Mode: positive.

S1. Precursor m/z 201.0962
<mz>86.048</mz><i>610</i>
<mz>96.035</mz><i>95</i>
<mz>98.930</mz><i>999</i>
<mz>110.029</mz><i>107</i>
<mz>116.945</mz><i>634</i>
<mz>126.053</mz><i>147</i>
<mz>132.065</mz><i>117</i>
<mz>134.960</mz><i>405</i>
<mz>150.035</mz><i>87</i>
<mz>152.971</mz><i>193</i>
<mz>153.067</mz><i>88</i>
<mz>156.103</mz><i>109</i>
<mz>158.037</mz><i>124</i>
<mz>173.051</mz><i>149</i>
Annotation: Low-mass fragments fit 132.065 C5H10NO3+. Formula: undetermined. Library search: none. Retention 0.7 min.

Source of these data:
Organism or sample type: Photobacterium galatheae
Instrument: impact HD
Sample metadata: medium: DSMZ medium 535; strain: DSM 100496; extract: water; setting: growth temperature 28 C
Study: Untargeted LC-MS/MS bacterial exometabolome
